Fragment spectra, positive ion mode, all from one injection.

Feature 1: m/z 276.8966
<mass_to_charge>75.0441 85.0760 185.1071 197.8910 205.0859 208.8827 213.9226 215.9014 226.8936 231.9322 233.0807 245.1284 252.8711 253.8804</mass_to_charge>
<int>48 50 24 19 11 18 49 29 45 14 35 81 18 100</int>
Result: Small ions: 75.0441 C3H7O2+. Elutes at 1.9 min.

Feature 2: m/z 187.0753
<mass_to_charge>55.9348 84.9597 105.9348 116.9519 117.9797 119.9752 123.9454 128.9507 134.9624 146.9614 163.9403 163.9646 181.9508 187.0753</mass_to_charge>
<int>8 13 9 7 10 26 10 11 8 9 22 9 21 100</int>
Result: Likely inorganic or metal-containing ion. Estimated probability 0.80. Elutes at 1.9 min.

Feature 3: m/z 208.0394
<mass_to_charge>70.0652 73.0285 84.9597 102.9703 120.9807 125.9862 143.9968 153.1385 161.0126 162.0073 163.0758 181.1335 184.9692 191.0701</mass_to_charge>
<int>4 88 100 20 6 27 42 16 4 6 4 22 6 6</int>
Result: Small ions: 73.0285 C3H5O2+. Elutes at 1.9 min.

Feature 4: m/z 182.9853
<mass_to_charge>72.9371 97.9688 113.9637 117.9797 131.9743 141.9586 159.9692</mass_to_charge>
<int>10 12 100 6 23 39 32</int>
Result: Likely inorganic or metal-containing ion. Estimated probability 0.80. Elutes at 2.0 min.

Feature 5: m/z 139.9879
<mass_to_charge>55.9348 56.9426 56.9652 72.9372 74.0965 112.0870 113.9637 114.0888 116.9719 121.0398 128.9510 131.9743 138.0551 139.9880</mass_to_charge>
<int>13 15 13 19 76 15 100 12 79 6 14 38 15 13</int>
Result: Likely inorganic or metal-containing ion. Estimated probability 0.80. Elutes at 2.0 min.

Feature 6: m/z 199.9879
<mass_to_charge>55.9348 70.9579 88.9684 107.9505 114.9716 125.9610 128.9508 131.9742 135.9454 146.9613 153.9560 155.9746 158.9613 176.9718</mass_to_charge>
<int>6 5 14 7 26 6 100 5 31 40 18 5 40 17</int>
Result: Likely inorganic or metal-containing ion. Estimated probability 0.80. Elutes at 2.0 min.

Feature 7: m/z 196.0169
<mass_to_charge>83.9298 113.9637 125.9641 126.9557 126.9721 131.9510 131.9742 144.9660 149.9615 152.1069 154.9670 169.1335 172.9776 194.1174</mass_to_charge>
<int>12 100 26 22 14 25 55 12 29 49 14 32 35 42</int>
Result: Likely inorganic or metal-containing ion. Estimated probability 0.80. Elutes at 2.0 min.

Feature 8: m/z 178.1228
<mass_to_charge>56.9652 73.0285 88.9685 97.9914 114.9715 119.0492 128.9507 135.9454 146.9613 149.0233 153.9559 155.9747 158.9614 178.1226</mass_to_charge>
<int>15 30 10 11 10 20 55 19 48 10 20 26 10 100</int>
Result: The ion is C11H16NO+. Some main peaks are unassigned, so the spectrum may be mixed. Elutes at 2.0 min.

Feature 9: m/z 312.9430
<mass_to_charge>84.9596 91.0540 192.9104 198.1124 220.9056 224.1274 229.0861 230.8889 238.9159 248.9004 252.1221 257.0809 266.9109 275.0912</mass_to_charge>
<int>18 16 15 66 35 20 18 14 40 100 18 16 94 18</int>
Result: Likely inorganic or metal-containing ion. This scan alone may not settle the call. Estimated probability 0.78. Elutes at 2.1 min.

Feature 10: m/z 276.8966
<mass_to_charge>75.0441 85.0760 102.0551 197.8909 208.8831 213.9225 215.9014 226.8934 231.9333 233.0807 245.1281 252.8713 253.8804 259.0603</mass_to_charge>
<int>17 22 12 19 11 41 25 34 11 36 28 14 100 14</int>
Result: Small ions: 75.0441 C3H7O2+. Elutes at 2.1 min.

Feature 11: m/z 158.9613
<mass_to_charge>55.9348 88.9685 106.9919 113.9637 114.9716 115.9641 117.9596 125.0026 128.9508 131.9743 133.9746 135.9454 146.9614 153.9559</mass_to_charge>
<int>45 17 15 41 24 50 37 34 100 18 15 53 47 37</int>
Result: Likely inorganic or metal-containing ion. Estimated probability 0.80. Elutes at 2.1 min.

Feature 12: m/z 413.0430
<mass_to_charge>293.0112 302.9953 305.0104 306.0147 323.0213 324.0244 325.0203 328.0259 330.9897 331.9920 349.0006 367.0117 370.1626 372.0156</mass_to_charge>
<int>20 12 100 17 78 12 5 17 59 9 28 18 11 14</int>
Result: Reads as iron adduct ion (FeC18H17N2O6+). Estimated probability 0.66. Elutes at 2.1 min.

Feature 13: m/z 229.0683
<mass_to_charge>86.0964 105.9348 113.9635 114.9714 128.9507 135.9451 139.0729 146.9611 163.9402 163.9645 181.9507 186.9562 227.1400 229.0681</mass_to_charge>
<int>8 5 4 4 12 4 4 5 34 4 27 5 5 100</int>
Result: Not annotated. Elutes at 2.1 min.

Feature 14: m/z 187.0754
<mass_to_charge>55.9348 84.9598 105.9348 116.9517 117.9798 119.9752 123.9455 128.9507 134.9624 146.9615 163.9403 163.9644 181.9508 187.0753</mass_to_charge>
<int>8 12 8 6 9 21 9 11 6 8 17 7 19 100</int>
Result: Likely inorganic or metal-containing ion. Estimated probability 0.80. Elutes at 2.2 min.

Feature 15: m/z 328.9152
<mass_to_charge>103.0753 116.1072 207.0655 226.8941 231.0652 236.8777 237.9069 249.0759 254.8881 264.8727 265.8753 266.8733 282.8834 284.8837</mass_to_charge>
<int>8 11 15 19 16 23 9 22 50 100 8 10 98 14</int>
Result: Likely inorganic or metal-containing ion. Estimated probability 0.80. Elutes at 2.2 min.

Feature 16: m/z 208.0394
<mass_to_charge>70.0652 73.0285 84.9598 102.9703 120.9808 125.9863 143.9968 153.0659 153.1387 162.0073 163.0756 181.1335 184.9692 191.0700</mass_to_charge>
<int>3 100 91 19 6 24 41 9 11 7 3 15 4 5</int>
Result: Small ions: 73.0285 C3H5O2+. Elutes at 2.2 min.

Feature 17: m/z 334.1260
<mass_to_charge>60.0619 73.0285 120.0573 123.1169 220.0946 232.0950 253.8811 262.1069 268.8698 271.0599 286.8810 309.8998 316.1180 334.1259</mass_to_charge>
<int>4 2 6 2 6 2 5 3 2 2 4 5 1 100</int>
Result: Likely formula C15H21NO6 ([M+Na]+, ion C15H21NNaO6+). Elutes at 2.2 min.

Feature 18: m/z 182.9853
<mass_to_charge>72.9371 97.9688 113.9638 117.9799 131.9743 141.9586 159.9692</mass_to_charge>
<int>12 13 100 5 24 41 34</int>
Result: Likely inorganic or metal-containing ion. Estimated probability 0.80. Elutes at 2.2 min.

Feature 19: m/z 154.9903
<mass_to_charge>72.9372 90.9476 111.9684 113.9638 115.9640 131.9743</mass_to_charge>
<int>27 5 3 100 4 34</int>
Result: Likely inorganic or metal-containing ion. Estimated probability 0.80. Elutes at 2.2 min.

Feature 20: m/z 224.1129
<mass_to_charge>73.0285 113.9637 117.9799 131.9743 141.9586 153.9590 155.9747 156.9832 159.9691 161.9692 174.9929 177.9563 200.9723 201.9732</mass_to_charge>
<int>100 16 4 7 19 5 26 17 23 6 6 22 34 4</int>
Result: Likely formula C8H14O6 ([M+NH4]+, ion C8H18NO6+). Some main peaks are unassigned, so the spectrum may be mixed. Elutes at 2.2 min.

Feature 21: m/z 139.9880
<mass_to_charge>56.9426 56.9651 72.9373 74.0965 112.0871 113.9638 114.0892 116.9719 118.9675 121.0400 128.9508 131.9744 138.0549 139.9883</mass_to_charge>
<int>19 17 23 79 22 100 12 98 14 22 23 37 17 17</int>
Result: Likely inorganic or metal-containing ion. Estimated probability 0.80. Elutes at 2.2 min.

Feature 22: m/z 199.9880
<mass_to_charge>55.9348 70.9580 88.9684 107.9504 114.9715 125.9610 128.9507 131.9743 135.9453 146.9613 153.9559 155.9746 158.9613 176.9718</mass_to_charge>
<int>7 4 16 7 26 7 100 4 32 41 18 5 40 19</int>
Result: Likely inorganic or metal-containing ion. Estimated probability 0.80. Elutes at 2.2 min.

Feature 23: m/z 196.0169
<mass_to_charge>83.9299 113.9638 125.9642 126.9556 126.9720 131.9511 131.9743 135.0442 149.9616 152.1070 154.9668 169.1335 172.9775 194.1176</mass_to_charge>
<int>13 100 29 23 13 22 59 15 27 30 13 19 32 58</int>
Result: Likely inorganic or metal-containing ion. Estimated probability 0.80. Elutes at 2.2 min.

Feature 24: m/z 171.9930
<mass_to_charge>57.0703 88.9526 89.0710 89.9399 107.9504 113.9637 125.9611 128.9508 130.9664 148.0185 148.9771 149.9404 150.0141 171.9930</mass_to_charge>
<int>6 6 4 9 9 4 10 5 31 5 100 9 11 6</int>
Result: Likely inorganic or metal-containing ion. Estimated probability 0.80. Elutes at 2.3 min.

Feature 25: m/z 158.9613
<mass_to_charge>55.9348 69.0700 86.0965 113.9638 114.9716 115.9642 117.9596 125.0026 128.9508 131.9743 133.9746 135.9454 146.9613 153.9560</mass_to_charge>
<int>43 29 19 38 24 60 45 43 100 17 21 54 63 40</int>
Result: Likely inorganic or metal-containing ion. Estimated probability 0.65. Elutes at 2.3 min.

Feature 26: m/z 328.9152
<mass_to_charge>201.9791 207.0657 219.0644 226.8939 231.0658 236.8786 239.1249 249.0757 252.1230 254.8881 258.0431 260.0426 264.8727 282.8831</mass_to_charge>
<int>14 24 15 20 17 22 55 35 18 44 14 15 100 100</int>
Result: Likely inorganic or metal-containing ion. This scan alone may not settle the call. Estimated probability 0.78. Elutes at 2.4 min.

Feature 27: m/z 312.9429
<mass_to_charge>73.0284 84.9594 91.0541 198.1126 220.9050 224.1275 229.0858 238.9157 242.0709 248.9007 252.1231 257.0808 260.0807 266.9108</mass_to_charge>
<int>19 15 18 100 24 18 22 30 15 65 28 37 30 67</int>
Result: Small ions: 91.0541 C7H7+, 73.0284 C3H5O2+. Commonly read as 91.0541 (benzyl or tropylium), though other structures fit. Elutes at 2.5 min.

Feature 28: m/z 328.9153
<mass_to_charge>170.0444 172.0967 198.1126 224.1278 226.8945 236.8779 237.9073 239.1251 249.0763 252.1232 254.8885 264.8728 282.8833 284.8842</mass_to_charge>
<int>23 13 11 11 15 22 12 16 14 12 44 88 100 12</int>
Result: Likely inorganic or metal-containing ion. Estimated probability 0.80. Elutes at 2.6 min.

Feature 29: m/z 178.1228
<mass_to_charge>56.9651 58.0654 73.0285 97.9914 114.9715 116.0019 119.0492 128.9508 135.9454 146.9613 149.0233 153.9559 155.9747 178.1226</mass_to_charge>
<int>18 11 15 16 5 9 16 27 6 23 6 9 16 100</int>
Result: Ion formula probably C11H16NO+. This scan alone may not settle the call. Elutes at 2.6 min.

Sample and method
Listed for the study as a whole: Alternaria sp. CIGOM4, Penicillium echinulatum CONTIG4, Biatriospora sp. CIGOM2, Penicillium sp. CIGOM10
Mass spectrometer: Q Exactive Plus
Sample metadata: material: fungal solid rice culture extract; extract: methanol-chloroform 1:1, defatted with hexane
Data set: SELECTED DEEP SEA SEDIMENT FUNGI CIGOM 20211012
Tags: marine fungi, deep-sea sediments, metabolomics
